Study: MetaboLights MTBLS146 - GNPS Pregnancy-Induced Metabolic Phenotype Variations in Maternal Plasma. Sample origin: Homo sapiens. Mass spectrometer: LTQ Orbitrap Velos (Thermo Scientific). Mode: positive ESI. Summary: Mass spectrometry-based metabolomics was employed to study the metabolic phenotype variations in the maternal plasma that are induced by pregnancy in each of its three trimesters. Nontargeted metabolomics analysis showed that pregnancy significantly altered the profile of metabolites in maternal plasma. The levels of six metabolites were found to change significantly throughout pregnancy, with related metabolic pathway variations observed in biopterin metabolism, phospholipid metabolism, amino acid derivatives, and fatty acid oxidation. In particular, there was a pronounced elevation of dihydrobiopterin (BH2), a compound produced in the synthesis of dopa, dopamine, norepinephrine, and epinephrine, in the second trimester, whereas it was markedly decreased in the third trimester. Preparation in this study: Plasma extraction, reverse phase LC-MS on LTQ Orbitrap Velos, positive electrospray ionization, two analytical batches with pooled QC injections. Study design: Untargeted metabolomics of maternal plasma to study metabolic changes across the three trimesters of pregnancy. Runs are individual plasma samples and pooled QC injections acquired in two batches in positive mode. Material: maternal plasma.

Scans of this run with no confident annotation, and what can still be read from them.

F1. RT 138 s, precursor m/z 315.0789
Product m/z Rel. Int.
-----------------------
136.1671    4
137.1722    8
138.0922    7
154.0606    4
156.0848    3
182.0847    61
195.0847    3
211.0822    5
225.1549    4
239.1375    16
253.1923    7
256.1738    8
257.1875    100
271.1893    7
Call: Tentative composition C10H16N2NaO8+. This scan alone may not settle the call. Much of the strong signal is not assigned to this ion.

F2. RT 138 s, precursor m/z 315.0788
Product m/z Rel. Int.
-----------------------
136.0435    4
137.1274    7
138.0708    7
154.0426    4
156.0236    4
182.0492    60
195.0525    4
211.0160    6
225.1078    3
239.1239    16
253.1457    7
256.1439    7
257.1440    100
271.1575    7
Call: Tentative composition C10H16N2NaO8+. This scan alone may not settle the call. Much of the strong signal is not assigned to this ion.

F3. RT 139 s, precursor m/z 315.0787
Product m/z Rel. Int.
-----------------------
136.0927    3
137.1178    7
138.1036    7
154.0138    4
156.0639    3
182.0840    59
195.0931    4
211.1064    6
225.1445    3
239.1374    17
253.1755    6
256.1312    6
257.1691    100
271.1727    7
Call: Ion formula C10H16N2NaO8+; adduct and structure open. This scan alone may not settle the call. Much of the strong signal is not assigned to this ion.

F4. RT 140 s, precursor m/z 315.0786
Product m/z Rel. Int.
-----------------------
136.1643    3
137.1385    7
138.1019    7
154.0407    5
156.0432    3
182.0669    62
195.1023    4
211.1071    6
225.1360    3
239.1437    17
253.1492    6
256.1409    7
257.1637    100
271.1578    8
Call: Tentative composition C10H16N2NaO8+. This scan alone may not settle the call. Much of the strong signal is not assigned to this ion.

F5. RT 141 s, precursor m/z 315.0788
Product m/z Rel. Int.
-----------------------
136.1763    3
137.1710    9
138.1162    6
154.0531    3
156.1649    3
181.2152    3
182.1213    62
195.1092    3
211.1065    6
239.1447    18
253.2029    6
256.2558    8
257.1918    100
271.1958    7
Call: Tentative composition C10H16N2NaO8+. This scan alone may not settle the call. Much of the strong signal is not assigned to this ion.

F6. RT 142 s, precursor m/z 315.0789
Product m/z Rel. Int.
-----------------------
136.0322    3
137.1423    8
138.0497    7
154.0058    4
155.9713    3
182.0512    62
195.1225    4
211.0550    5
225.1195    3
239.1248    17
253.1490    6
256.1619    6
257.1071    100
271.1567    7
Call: Ion formula C10H16N2NaO8+; adduct and structure open. This scan alone may not settle the call. Much of the strong signal is not assigned to this ion.

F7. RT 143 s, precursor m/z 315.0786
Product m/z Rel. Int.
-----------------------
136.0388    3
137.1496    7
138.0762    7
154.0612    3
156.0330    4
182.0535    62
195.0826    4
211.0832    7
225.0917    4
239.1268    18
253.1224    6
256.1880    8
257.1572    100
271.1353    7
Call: Tentative composition C10H16N2NaO8+. This scan alone may not settle the call. Much of the strong signal is not assigned to this ion.

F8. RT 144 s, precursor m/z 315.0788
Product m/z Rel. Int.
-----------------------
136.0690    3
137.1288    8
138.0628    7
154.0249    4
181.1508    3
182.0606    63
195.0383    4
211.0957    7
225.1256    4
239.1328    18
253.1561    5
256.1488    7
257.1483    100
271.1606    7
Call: Tentative composition C10H16N2NaO8+. This scan alone may not settle the call. Much of the strong signal is not assigned to this ion.
